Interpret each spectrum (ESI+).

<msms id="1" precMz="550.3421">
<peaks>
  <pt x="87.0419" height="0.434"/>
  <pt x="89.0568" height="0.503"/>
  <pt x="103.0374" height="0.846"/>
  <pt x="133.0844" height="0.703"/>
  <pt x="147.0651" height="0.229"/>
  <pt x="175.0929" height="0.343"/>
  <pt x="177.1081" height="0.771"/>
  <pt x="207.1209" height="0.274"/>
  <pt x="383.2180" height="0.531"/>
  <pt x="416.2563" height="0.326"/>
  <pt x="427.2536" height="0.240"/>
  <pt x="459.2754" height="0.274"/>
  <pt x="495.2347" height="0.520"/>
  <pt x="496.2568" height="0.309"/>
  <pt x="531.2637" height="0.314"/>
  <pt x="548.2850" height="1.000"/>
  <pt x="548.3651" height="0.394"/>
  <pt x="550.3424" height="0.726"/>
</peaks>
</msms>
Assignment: Best ion formula, uncertain: C23H52NO13+. A better scan would help confirm this. Much of the strong signal is not assigned to this ion. Elutes at 182 s.

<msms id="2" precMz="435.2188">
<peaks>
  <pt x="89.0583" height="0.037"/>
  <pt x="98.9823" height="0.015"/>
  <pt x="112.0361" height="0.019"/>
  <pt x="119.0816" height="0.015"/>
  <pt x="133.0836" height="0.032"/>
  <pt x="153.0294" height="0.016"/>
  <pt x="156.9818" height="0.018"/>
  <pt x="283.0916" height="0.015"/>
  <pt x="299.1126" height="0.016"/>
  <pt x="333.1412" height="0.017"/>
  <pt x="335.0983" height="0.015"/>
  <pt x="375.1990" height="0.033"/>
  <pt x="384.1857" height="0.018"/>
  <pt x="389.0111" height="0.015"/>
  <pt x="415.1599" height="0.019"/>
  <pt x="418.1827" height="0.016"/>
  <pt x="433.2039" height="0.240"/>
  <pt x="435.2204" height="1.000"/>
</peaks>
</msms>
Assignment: Best ion formula, uncertain: C18H36NaO10+. Another ion of the same compound would help confirm this. Elutes at 187 s.

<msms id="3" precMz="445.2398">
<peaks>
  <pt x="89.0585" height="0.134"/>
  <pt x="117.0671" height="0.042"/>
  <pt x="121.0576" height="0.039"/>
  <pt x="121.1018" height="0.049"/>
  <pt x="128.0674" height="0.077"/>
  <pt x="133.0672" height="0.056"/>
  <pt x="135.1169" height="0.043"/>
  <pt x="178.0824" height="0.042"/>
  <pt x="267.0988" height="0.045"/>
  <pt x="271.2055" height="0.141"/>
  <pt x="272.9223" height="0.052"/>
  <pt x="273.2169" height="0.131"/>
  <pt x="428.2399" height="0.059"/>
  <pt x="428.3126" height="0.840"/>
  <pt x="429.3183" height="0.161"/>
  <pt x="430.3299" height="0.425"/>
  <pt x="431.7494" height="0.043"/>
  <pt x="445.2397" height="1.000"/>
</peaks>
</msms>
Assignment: Low-mass fragments fit 135.1169 C10H15+, 121.1018 C9H13+. No confident formula. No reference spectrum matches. Elutes at 246 s.

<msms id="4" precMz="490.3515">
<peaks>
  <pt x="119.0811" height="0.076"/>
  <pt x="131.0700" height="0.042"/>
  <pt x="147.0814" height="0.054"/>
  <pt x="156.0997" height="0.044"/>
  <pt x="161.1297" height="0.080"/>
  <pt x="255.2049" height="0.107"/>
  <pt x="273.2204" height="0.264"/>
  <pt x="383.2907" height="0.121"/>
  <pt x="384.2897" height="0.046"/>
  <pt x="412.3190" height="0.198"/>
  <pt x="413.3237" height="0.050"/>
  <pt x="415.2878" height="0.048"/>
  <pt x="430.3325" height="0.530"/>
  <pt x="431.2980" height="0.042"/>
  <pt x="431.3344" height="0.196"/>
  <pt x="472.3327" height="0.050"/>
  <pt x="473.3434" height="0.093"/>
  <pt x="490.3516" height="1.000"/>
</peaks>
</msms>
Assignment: Best ion formula, uncertain: C29H48NO5+. A better scan would help confirm this. Confidence 0.88. Elutes at 272 s.

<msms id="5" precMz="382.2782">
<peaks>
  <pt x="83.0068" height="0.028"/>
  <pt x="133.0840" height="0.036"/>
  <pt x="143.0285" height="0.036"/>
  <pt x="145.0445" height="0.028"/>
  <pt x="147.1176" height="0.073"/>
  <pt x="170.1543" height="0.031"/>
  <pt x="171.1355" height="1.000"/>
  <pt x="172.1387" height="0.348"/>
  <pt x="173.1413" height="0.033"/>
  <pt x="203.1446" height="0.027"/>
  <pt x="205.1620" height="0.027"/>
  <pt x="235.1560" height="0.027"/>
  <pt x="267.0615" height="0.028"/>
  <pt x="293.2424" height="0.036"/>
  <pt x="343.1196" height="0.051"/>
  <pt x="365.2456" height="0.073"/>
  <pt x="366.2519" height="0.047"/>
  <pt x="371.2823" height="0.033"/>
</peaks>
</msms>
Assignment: Best ion formula, uncertain: C18H40NO7+. A better scan would help confirm this. Much of the strong signal is not assigned to this ion. Elutes at 301 s.

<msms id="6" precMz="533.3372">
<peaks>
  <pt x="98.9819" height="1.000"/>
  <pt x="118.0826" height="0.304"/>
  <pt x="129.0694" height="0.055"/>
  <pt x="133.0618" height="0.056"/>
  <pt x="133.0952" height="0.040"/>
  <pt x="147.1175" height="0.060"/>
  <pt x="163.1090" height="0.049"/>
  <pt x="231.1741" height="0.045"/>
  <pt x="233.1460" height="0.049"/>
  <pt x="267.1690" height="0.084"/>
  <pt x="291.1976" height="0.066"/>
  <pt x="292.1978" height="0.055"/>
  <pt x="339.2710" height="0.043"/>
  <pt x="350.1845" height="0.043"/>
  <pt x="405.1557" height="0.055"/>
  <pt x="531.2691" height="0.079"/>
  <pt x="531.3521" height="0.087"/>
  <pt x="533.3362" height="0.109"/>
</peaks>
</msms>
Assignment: Best ion formula, uncertain: C24H55O8P2+. Much of the strong signal is not assigned to this ion. Elutes at 316 s.

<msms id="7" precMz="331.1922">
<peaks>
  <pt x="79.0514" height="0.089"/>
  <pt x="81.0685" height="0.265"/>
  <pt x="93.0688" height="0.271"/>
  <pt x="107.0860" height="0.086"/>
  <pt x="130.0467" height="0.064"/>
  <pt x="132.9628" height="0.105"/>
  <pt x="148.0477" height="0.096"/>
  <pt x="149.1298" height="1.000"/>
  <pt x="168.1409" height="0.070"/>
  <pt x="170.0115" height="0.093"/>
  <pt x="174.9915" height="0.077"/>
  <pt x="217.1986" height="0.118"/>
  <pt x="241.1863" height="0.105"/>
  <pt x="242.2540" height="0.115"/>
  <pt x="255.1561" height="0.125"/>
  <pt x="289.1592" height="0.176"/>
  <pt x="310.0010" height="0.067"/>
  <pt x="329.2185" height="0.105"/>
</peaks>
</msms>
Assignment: Low-mass fragments fit 107.0860 C8H11+, 93.0688 C7H9+. No confident formula. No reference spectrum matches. Elutes at 318 s.

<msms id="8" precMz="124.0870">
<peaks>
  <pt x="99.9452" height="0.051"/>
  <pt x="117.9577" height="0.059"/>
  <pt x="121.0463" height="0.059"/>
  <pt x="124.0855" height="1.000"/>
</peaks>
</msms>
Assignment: Best ion formula, uncertain: C6H10N3+. A better scan would help confirm this. Elutes at 350 s.

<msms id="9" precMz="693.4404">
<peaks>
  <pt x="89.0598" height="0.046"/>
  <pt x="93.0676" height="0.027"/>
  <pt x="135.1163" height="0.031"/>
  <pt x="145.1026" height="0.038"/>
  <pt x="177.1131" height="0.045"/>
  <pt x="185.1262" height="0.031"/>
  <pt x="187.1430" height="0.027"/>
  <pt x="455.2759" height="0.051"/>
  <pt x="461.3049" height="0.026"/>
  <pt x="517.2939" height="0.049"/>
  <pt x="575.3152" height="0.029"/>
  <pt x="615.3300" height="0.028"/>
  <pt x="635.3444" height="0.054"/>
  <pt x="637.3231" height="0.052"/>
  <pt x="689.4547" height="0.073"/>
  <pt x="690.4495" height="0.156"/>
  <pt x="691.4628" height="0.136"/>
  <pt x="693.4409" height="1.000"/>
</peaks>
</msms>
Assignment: Low-mass fragments fit 135.1163 C10H15+, 89.0598 C4H9O2+. Possible markers: 89.0598 (polyethylene glycol unit). No confident formula. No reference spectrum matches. Elutes at 360 s.

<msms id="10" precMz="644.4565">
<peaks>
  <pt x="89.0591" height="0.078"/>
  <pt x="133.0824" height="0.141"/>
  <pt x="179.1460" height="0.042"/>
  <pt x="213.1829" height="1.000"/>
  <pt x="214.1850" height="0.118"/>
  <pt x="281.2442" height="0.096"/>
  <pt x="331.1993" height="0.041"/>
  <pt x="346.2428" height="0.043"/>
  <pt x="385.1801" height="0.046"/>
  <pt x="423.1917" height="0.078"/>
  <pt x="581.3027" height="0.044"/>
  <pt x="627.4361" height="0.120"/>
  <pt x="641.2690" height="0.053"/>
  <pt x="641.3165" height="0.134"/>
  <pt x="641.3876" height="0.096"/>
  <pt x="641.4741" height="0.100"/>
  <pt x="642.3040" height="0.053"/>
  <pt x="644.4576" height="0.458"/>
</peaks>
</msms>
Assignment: Best ion formula, uncertain: C31H66NO12+. A better scan would help confirm this. Elutes at 360 s.

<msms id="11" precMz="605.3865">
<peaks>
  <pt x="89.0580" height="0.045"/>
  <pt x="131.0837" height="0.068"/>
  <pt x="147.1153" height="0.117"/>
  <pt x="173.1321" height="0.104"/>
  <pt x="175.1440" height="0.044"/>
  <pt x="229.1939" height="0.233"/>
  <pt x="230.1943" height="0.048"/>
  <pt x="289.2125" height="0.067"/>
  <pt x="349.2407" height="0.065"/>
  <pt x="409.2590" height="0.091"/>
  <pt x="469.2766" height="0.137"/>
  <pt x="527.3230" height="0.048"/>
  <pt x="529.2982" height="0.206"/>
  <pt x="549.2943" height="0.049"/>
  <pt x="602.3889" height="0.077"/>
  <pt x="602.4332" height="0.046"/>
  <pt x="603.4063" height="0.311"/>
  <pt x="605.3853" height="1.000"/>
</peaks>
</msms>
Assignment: Best ion formula, uncertain: C29H58NaO11+. Another ion of the same compound would help confirm this. Elutes at 361 s.

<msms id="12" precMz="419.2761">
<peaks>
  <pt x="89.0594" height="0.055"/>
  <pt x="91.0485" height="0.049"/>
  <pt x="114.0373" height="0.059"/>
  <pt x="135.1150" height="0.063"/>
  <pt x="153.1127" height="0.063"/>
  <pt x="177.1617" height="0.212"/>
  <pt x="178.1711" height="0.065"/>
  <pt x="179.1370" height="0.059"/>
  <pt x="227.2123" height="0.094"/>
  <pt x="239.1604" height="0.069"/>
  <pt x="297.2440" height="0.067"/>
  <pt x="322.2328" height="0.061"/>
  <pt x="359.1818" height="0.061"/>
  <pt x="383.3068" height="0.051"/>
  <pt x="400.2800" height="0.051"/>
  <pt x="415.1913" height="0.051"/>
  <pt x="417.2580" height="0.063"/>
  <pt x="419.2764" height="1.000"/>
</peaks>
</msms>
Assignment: Low-mass fragments fit 153.1127 C7H13N4+, 89.0594 C4H9O2+. Possible markers: 89.0594 (polyethylene glycol unit). No confident formula. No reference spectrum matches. Elutes at 363 s.

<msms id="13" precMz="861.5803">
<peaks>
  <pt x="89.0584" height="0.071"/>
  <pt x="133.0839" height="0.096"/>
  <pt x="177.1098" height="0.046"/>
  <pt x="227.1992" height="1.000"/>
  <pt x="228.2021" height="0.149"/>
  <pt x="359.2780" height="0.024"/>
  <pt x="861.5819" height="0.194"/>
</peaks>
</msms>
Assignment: Best ion formula, uncertain: C42H85O17+. Another ion of the same compound would help confirm this. Confidence 0.69. Elutes at 376 s.

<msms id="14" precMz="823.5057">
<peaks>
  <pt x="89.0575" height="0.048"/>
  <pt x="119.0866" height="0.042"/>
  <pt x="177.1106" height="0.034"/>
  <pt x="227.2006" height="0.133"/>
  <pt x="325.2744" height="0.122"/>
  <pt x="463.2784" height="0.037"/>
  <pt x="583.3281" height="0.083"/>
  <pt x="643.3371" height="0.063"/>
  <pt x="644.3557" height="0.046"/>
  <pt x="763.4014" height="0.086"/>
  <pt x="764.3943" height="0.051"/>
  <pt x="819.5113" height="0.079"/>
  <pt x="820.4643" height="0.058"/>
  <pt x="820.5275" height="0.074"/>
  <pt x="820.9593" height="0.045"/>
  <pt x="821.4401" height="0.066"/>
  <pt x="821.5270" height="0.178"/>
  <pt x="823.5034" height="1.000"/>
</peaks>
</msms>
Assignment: Best ion formula, uncertain: C39H76NaO16+. Another ion of the same compound would help confirm this. Elutes at 398 s.

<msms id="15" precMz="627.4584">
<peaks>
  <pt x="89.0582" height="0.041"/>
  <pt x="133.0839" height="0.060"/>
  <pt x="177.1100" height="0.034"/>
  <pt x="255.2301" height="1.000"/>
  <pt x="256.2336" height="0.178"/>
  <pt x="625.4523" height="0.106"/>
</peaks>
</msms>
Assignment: C34H68KO7+; most likely C34H68O7 as [M+K]+. No structure assigned. Confidence 0.79. Elutes at 415 s.
Ranked candidates for C34H68O7 [M+K]+: CCCCCCCCCCCCCC(=O)OCCOCCOCCOCCOCCOCCCCCCCCCC (in silico), p=21% | not listed, p=79%

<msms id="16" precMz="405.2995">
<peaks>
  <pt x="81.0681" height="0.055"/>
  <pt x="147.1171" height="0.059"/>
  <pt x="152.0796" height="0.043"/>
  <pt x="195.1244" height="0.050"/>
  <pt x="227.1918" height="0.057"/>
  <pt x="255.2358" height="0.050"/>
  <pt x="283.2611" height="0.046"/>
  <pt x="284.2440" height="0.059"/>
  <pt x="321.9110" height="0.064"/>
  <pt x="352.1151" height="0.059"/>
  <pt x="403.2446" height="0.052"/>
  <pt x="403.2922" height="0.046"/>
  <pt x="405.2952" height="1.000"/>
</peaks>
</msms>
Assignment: Best ion formula, uncertain: C23H42NaO4+. Another ion of the same compound would help confirm this. Elutes at 437 s.

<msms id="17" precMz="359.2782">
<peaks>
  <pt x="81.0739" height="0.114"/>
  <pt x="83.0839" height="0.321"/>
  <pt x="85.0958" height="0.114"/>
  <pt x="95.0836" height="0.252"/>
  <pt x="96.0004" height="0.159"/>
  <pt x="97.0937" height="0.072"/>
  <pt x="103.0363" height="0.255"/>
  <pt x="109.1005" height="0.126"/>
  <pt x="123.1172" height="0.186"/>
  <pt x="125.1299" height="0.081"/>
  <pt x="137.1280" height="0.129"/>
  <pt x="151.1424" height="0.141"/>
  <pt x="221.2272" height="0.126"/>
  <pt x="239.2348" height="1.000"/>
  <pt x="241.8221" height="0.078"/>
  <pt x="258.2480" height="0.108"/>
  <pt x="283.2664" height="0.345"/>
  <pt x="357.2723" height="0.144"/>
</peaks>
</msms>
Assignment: Best ion formula, uncertain: C20H39O5+. A better scan would help confirm this. Much of the strong signal is not assigned to this ion. Elutes at 451 s.

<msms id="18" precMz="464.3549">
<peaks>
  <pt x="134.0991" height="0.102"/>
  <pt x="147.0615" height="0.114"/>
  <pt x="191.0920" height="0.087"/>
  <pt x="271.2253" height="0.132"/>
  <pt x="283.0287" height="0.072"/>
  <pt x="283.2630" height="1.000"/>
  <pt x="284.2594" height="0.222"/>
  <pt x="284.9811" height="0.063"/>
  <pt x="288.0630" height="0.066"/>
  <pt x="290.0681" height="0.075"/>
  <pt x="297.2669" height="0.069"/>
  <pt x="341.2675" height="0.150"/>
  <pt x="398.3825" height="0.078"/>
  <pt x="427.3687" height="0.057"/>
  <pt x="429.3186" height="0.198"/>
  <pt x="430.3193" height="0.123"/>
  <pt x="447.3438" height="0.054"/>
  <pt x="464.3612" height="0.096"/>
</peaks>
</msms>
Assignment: Mass differences fit H2O + NH3 to 429.3186. Best ion formula, uncertain: C24H50NO7+. A better scan would help confirm this. Confidence 0.74. Elutes at 453 s.

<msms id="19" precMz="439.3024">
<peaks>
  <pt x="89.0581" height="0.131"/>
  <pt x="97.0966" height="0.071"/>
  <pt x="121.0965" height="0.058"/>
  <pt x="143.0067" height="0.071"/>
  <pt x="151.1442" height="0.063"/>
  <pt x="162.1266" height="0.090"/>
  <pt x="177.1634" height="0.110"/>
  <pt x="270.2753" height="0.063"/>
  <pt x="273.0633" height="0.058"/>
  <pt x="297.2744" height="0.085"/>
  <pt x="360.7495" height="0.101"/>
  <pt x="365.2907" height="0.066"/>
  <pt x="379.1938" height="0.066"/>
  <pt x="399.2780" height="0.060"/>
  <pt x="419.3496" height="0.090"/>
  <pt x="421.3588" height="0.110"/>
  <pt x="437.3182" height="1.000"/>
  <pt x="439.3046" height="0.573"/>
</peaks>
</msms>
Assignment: Low-mass fragments fit 162.1266 C11H16N+, 121.0965 C4H13N2O2+. No confident formula. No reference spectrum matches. Elutes at 467 s.

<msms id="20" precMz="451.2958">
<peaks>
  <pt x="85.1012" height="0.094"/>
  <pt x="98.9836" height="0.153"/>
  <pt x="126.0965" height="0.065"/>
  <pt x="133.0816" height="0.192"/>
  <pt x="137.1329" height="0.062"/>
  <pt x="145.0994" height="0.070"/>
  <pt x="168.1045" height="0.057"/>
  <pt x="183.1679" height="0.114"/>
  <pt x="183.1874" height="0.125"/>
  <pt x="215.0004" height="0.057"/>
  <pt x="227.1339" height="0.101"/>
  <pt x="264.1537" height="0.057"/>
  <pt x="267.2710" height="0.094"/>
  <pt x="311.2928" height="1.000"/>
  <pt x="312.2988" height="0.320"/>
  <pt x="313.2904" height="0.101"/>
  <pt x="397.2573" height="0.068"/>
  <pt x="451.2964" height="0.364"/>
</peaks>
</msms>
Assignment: Low-mass fragments fit 137.1329 C10H17+, 85.1012 C6H13+. No confident formula. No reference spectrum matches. Elutes at 479 s.

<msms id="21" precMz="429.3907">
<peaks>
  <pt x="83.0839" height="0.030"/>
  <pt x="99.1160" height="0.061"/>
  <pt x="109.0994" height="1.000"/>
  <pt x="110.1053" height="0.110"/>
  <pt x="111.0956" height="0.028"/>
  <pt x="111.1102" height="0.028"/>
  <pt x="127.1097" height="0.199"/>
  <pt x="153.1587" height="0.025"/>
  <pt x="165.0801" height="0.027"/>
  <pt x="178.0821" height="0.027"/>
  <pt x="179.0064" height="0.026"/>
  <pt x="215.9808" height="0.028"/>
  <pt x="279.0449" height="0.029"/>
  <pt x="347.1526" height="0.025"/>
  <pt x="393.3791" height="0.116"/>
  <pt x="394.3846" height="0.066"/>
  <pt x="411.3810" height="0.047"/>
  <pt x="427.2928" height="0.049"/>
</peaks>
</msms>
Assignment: Best ion formula, uncertain: C26H53O4+. A better scan would help confirm this. Much of the strong signal is not assigned to this ion. Elutes at 502 s.

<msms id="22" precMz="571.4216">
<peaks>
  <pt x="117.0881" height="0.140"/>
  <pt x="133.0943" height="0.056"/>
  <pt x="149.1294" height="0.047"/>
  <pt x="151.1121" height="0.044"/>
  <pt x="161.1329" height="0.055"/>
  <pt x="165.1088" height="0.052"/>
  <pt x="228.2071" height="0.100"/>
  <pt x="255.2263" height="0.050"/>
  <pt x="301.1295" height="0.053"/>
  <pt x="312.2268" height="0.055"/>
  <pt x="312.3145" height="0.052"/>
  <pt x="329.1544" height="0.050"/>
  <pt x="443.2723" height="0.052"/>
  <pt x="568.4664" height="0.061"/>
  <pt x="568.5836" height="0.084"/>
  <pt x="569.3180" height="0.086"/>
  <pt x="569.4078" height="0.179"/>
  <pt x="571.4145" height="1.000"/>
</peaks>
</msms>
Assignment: Low-mass fragments fit 161.1329 C12H17+, 151.1121 C10H15O+. No confident formula. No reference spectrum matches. Elutes at 545 s.

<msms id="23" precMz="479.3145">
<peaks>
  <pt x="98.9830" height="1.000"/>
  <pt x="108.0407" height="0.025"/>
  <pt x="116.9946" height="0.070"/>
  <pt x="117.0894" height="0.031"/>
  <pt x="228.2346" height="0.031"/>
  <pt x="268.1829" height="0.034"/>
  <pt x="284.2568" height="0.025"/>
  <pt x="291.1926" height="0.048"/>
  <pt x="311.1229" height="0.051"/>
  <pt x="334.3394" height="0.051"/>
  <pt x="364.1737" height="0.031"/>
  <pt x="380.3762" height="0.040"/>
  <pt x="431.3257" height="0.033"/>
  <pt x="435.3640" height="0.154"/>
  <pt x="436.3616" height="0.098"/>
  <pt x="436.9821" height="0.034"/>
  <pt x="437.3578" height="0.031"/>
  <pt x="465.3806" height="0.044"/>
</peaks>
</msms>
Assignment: Best ion formula, uncertain: C24H48O7P+. A better scan would help confirm this. Elutes at 560 s.

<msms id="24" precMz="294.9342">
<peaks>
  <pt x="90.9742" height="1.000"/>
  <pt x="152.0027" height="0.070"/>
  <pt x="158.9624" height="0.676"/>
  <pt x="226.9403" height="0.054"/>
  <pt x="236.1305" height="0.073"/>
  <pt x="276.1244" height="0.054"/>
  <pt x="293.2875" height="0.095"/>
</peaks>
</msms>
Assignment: Likely inorganic or metal-containing ion. Confidence 0.80. Elutes at 618 s.

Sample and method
Organism or sample type: Homo sapiens
Mass spectrometer: maXis impact HD
Sample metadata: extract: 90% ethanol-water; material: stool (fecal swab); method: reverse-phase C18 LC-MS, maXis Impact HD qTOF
Title: American Gut Phase 1 - Metabolomics
Accession: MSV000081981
